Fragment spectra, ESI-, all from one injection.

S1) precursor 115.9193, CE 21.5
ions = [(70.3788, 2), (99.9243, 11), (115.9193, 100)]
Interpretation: Reads as inorganic or metal-containing ion. This scan alone may not settle the call. (p = 0.78). Retention time: 17.0 min.

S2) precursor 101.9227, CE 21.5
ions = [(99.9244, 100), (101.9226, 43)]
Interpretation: Reads as inorganic or metal-containing ion. This scan alone may not settle the call. (p = 0.78) The spectrum may be mixed. Retention time: 17.2 min.

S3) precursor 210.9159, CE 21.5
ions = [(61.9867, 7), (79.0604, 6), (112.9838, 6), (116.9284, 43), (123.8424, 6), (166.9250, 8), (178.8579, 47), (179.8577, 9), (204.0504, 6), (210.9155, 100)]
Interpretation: Reads as inorganic or metal-containing ion. (p = 0.80). Retention time: 17.2 min.

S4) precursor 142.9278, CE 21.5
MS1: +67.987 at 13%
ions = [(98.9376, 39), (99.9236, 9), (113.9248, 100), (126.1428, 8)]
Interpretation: Reads as inorganic or metal-containing ion. (p = 0.80). Retention time: 17.0 min.

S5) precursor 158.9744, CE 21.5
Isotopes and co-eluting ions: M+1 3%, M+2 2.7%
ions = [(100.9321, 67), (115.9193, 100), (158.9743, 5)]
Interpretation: Reads as inorganic or metal-containing ion. (p = 0.80). Retention time: 17.0 min.

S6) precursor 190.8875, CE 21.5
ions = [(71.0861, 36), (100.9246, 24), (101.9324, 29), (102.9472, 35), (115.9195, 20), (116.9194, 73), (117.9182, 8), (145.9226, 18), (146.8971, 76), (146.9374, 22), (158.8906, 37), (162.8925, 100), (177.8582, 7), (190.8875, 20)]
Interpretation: Reads as inorganic or metal-containing ion. (p = 0.80) The spectrum may be mixed. Retention time: 17.2 min.

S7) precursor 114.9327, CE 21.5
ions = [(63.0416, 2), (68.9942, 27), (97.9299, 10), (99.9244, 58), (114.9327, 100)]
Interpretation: Reads as inorganic or metal-containing ion. This scan alone may not settle the call. (p = 0.78). Retention time: 17.2 min.

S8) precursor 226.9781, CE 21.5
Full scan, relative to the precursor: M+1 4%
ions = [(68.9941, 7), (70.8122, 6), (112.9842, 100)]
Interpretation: Reads as inorganic or metal-containing ion. This scan alone may not settle the call. (p = 0.78). Retention time: 17.0 min.

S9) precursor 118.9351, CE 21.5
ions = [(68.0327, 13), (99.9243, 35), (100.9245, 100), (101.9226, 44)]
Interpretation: Reads as inorganic or metal-containing ion. This scan alone may not settle the call. (p = 0.78) The spectrum may be mixed. Retention time: 17.2 min.

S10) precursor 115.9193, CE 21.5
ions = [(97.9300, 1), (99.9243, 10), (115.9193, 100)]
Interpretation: Reads as inorganic or metal-containing ion. This scan alone may not settle the call. (p = 0.78). Retention time: 17.2 min.

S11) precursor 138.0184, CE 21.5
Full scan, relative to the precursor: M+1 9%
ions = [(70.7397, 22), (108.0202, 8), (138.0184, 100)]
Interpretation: Reads as inorganic or metal-containing ion. This scan alone may not settle the call. (p = 0.78). Retention time: 17.0 min.

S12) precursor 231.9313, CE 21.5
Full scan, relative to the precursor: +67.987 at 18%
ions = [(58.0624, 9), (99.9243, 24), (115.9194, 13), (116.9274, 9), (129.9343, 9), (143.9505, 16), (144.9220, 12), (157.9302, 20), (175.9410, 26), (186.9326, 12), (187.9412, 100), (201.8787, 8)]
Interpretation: Reads as inorganic or metal-containing ion. (p = 0.80). Retention time: 17.2 min.

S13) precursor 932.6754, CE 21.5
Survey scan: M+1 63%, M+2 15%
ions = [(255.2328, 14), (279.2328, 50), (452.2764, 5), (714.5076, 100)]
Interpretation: Best ion formula, uncertain: C54H95NO9P-. (p = 0.60). Retention time: 17.1 min.
Annotated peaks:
m/z 255.2328 C16H31O2-
m/z 279.2328 C18H31O2-
m/z 714.5076 C39H73NO8P-

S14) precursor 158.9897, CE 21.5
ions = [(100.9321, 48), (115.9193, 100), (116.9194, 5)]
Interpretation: Reads as inorganic or metal-containing ion. (p = 0.80) The spectrum may be mixed. Retention time: 17.0 min.

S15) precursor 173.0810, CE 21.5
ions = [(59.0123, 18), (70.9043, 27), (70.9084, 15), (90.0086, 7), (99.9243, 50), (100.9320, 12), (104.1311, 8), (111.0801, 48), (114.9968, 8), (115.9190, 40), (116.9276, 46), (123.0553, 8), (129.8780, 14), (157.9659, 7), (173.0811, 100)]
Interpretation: Reads as inorganic or metal-containing ion. (p = 0.80). Retention time: 17.1 min.

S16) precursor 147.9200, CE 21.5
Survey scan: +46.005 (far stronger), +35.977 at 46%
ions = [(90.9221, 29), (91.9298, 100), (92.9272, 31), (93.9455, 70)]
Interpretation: Reads as inorganic or metal-containing ion. (p = 0.80). Retention time: 17.0 min.

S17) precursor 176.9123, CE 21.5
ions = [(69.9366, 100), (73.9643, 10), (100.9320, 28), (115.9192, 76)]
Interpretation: Reads as inorganic or metal-containing ion. (p = 0.80). Retention time: 17.0 min.

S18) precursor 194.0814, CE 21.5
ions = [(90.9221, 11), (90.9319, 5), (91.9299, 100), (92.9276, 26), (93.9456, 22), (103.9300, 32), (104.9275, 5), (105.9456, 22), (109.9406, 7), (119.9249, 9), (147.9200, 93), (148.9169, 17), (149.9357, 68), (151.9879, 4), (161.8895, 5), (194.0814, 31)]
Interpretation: Reads as inorganic or metal-containing ion. (p = 0.80) The spectrum may be mixed. Retention time: 17.0 min.

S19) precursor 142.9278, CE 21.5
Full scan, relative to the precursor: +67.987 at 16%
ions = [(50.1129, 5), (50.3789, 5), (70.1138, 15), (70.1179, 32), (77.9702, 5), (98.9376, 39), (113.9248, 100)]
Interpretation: Reads as inorganic or metal-containing ion. This scan alone may not settle the call. (p = 0.78). Retention time: 17.2 min.

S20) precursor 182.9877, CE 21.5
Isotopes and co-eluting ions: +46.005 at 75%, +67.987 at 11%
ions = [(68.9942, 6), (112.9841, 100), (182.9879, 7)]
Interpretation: Reads as inorganic or metal-containing ion. (p = 0.65). Retention time: 17.1 min.

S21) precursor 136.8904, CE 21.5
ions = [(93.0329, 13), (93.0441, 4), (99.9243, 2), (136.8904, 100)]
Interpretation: Reads as inorganic or metal-containing ion. This scan alone may not settle the call. (p = 0.78). Retention time: 17.0 min.

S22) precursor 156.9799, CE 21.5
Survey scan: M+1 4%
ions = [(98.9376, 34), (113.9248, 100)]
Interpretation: Reads as inorganic or metal-containing ion. (p = 0.80). Retention time: 17.1 min.

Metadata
Organism or sample type: Solanum lycopersicum
Mass spectrometer: Thermo Q Exactive Plus Orbitrap
Study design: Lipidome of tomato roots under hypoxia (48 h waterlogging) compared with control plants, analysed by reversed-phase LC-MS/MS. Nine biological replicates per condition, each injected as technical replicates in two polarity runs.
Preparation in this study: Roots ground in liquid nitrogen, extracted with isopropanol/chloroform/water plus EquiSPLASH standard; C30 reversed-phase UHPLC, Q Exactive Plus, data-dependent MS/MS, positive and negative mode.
Treatment: control (no waterlogging)
Material: roots
Extract: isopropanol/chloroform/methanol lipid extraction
Method: C30 reversed phase, negative mode
Strain: Moneymaker
Study: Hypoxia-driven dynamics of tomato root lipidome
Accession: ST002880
